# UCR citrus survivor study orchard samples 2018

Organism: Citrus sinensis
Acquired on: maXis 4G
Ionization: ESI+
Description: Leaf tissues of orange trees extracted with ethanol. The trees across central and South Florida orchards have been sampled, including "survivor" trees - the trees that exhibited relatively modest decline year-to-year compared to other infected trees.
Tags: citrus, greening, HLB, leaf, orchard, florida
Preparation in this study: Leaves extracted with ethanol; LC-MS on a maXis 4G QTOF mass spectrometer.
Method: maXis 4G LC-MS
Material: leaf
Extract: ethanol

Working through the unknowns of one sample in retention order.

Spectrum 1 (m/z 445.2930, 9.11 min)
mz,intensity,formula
119.0858,27,C9H11+
125.0578,27,C5H10NaO2+
133.1024,33,
161.1335,31,C12H17+
181.0847,177,C8H14NaO3+
334.1189,48,
335.1231,53,
343.2250,352,C20H32NaO3+
344.2308,75,
358.2559,29,
403.1907,183,
404.1897,46,
443.2744,26,
445.2926,999,C25H42NaO5+ precursor
Call: Likely formula C25H42O5 ([M+Na]+, ion C25H42NaO5+). This scan alone may not settle the call. Confidence 0.78.

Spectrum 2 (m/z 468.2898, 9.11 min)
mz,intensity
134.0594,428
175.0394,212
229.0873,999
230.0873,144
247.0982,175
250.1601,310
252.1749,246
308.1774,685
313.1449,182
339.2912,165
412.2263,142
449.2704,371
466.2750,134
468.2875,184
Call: Losses from the precursor: C4H8 to 412.2263. No confident formula. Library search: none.

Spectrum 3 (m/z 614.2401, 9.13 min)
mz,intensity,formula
229.0856,73,C14H13O3+
257.0792,68,
258.0762,101,C14H12NO4+
287.0780,56,
300.0821,59,
302.1026,535,C16H16NO5+
303.1063,111,
313.1476,135,C22H19NO+•
338.1027,68,C19H16NO5+
354.1295,57,
368.1503,173,C21H22NO5+
369.1578,66,C21H23NO5+•
545.1653,57,
614.2396,999,C35H36NO9+ precursor
Call: Likely formula C35H35NO9 ([M+H]+, ion C35H36NO9+). Confidence 0.70.
Ranked candidates for C35H35NO9 [M+H]+: C=CC(C)(C)c1c2c(c(O)c3ccc(=O)oc13)C(c1c(OC)cc(O)c3c(=O)c4ccc(OC)c(OC)c4[nH]c13)CC(C)(C)O2, p=0.20; not listed, p=0.80

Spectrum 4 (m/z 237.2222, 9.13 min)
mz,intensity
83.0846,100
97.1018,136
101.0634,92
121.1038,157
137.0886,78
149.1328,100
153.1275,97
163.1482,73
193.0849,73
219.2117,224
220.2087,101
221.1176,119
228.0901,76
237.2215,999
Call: Ion formula C16H29O+; adduct and structure open.

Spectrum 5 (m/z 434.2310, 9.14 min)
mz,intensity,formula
132.0448,166,C8H6NO+
146.0600,176,C9H8NO+
147.0638,31,
172.1112,30,
174.0551,119,C10H8NO2+
186.0558,210,C11H8NO2+
187.0564,29,
242.1184,207,C15H16NO2+
243.1212,37,
264.0998,166,C13H10N7+
265.1025,32,
366.1690,442,C18H20N7O2+
367.1726,83,
434.2307,999,C23H28N7O2+ precursor
Call: Ion formula probably C23H28N7O2+. This scan alone may not settle the call. Confidence 0.73.
Ranked candidates for C23H27N7O2 [M+H]+: CC(=O)c1cc2cnc(Nc3ccc(N4CCNCC4)cn3)nc2n(C2CCCC2)c1=O, p=0.24; not listed, p=0.76

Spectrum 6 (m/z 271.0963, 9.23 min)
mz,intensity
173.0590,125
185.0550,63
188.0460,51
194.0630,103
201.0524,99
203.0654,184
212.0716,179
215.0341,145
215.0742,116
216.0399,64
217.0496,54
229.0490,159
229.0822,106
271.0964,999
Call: Ion formula probably C16H15O4+.

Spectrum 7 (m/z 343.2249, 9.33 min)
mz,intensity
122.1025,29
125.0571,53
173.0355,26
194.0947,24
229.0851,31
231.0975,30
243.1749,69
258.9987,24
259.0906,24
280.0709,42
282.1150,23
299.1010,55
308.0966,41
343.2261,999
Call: Ion formula probably C20H32NaO3+.

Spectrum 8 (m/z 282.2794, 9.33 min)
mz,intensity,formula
81.0703,85,C6H9+
83.0855,176,C6H11+
93.0710,62,
97.1013,174,C7H13+
100.0758,115,C5H10NO+
114.0913,79,C6H12NO+
121.1023,77,C9H13+
123.1172,80,C9H15+
128.1071,97,C7H14NO+
149.1327,97,C11H17+
247.2426,100,C18H31+
248.2497,106,
265.2514,168,
282.2796,999,C18H36NO+ precursor
Call: Likely formula C18H35NO ([M+H]+, ion C18H36NO+). Likely class: Fatty Acyls. Confidence 0.91.

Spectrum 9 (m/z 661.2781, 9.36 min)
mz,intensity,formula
281.0802,55,C17H13O4+
313.1487,51,
319.0918,46,
334.1182,365,C19H19NaO4+•
335.1254,279,C19H20NaO4+
336.1309,76,
403.1892,999,C24H28NaO4+
404.1909,280,
405.1952,43,
Call: Likely formula C39H42O8 ([M+Na]+, ion C39H42NaO8+). Confidence 0.82.

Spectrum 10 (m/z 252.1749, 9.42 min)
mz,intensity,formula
167.0792,68,
168.0804,99,C12H10N+
181.0889,460,C13H11N+•
182.0901,119,
183.1014,78,
196.1121,732,C14H14N+
197.1147,107,
220.1106,82,
221.1191,80,
222.1316,91,
234.1265,138,
235.1313,291,
236.1342,136,
252.1755,999,C18H22N+ precursor
Call: Likely formula C18H21N ([M+H]+, ion C18H22N+). Confidence 0.86.

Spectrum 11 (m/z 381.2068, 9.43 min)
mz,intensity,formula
215.0352,74,
257.0801,223,
271.0964,106,C16H15O4+
313.1443,999,C19H21O4+
314.1483,162,
315.2322,44,
333.2458,104,
379.2787,109,
381.2061,180,C24H29O4+ precursor
Call: Likely formula C24H28O4 ([M+H]+, ion C24H29O4+). Likely class: Coumarins and derivatives. Confidence 0.85.
Ranked candidates for C24H28O4 [M+H]+: Ponfolin, C=CC(C)(C)Oc1c2c(c(C(C)(C)C=C)c3oc(=O)ccc13)OC(C)(C)C=C2, p=0.48; Clausarin, C=CC(C)(C)c1cc2c(O)c3c(c(C(C)(C)C=C)c2oc1=O)OC(C)(C)C=C3, p=0.06; not listed, p=0.46

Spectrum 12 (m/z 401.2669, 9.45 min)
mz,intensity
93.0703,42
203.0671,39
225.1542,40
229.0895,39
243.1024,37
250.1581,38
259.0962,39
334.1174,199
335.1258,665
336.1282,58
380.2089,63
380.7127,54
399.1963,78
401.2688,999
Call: Ion formula probably C23H38NaO4+. This ion alone may not settle the call.

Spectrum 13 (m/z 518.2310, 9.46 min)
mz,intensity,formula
220.1118,240,C16H14N+
229.0484,59,
234.1275,363,C17H16N+
235.1363,252,C17H17N+•
236.1399,75,
250.1592,999,C18H20N+
251.1623,360,
259.0975,461,C15H15O4+
274.0639,47,
313.1439,72,C19H21O4+
335.1249,251,C19H20NaO4+
336.1376,57,C24H18NO+
516.2645,47,
518.2317,559,C32H33NNaO4+ precursor
Call: Ion formula probably C32H33NNaO4+. This ion alone may not settle the call. Confidence 0.70.

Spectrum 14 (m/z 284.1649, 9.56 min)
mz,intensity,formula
142.0639,68,
168.0792,92,
180.0797,330,
181.0880,999,C13H11N+•
182.0923,126,
184.1124,94,C13H14N+
196.1121,852,C14H14N+
197.1197,183,C14H15N+•
224.1072,215,C15H14NO+
238.1602,240,C17H20N+
239.1651,133,
266.1544,533,C18H20NO+
267.1568,170,
273.0610,106,
Call: Likely formula C18H21NO2 ([M+H]+, ion C18H22NO2+). Confidence 0.88.

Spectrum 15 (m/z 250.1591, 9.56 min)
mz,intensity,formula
180.0795,63,
193.0866,51,
194.0969,83,C14H12N+
205.0882,97,
205.1143,74,
206.0970,104,C15H12N+
214.1241,48,
218.0924,52,
219.1014,52,
220.1120,407,C16H14N+
234.1271,554,C17H16N+
235.1337,304,
236.1378,57,
250.1588,999,C18H20N+ precursor
Call: Likely formula C18H19N ([M+H]+, ion C18H20N+). Confidence 0.79.

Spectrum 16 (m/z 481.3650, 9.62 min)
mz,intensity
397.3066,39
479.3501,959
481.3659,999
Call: Tentative formulas, best first: C27H49N2O5+ (score 0.41, explains 64%). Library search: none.

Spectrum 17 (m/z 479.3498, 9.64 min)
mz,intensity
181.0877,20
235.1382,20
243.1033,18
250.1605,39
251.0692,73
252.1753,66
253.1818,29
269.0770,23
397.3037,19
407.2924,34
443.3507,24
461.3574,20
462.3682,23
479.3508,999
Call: Ion formula probably C30H48NaO3+. This scan alone may not settle the call.

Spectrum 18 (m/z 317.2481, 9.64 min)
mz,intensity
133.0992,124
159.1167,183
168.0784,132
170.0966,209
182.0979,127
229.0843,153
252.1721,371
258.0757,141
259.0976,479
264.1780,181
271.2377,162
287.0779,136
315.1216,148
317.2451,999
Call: Fragments with one fitting formula: 159.1167 C12H15+. No confident formula. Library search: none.

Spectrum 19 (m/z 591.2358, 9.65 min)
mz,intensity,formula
203.0710,61,C12H11O3+
245.0810,46,C14H13O4+
265.0849,215,
266.0862,46,
349.1412,535,C20H22NaO4+
350.1461,135,
589.2715,96,
591.2355,999,C35H36NaO7+ precursor
Call: Ion formula probably C35H36NaO7+. Confidence 0.68.

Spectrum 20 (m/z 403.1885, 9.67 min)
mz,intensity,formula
131.0491,82,C9H7O+
159.0433,96,C10H7O2+
163.1488,103,C12H19+
189.0541,614,C11H9O3+
190.0576,67,
203.0718,205,
229.0842,74,C12H14NaO3+
243.1021,146,C15H15O3+
255.1025,328,C16H15O3+
267.1015,64,C17H15O3+
269.1227,135,
281.1160,81,C16H18NaO3+
335.1259,75,C19H20NaO4+
403.1883,999,C24H28NaO4+ precursor
Call: Ion formula probably C24H28NaO4+. This ion alone may not settle the call. Confidence 0.71.

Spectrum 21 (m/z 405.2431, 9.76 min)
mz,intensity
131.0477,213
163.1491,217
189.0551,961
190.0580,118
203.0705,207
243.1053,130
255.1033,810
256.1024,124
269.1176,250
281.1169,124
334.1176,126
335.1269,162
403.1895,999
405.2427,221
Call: No confident formula. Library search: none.

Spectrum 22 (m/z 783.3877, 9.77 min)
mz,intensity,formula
198.1232,74,
252.1742,71,
259.0984,106,
266.1404,68,
313.1440,87,C19H21O4+
340.1160,66,
381.2053,252,
403.1902,999,C26H27O4+
404.1921,256,
515.2189,78,C33H32NaO4+
779.4710,99,
780.4611,108,
781.3457,73,
781.4742,101,
Call: Ion formula probably C48H56NaO8+. Confidence 0.58.

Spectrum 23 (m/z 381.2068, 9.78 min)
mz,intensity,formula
215.0347,38,C12H7O4+
215.0708,31,C13H11O3+
241.0849,26,
244.1093,25,
257.0795,79,
271.0951,53,
283.0941,26,
313.1443,477,C19H21O4+
314.1470,67,
325.1438,114,C20H21O4+
326.1467,34,
339.1602,95,C21H23O4+
353.2122,26,C23H29O3+
381.2068,999,C24H29O4+ precursor
Call: Likely formula C24H28O4 ([M+H]+, ion C24H29O4+). Likely class: Coumarins and derivatives. Confidence 0.82.
Ranked candidates for C24H28O4 [M+H]+: Ponfolin, C=CC(C)(C)Oc1c2c(c(C(C)(C)C=C)c3oc(=O)ccc13)OC(C)(C)C=C2, p=0.48; Clausarin, C=CC(C)(C)c1cc2c(O)c3c(c(C(C)(C)C=C)c2oc1=O)OC(C)(C)C=C3, p=0.06; not listed, p=0.46

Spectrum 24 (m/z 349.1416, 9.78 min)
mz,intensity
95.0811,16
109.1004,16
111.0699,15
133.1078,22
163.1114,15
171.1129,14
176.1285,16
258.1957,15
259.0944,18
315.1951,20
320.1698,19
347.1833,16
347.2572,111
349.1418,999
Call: Ion formula probably C20H22NaO4+. This scan alone may not settle the call.

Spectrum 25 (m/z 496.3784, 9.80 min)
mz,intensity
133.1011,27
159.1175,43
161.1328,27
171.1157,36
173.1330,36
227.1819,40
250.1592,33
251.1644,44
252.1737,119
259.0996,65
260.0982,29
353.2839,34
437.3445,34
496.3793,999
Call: Ion formula probably C32H50NO3+. This scan alone may not settle the call.

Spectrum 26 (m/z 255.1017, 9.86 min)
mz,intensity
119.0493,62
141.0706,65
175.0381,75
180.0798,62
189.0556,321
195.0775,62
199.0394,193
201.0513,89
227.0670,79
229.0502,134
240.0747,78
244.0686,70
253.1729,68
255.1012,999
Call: Ion formula C16H15O3+; adduct and structure open.

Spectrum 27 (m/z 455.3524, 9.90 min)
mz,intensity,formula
83.0499,319,C5H7O+
133.0983,104,
177.1305,101,
201.1647,199,C15H21+
229.0854,999,C14H13O3+
230.0899,332,
311.2345,291,
312.2410,145,
313.1534,117,
413.2105,128,
414.2171,156,
437.3427,611,C30H45O2+
438.3513,132,C30H46O2+•
455.3512,597,C30H47O3+ precursor
Call: Likely formula C30H46O3 ([M+H]+, ion C30H47O3+). Confidence 0.74.

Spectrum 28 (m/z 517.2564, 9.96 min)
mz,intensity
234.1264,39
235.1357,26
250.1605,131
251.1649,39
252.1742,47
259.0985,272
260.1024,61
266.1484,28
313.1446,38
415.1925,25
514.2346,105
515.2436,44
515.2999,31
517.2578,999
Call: Ion formula probably C30H38NaO6+. This ion alone may not settle the call.

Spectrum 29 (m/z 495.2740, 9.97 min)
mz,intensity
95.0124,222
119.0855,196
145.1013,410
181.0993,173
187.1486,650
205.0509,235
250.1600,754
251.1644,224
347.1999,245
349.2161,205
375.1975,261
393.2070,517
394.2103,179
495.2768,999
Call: Ion formula probably C30H39O6+.
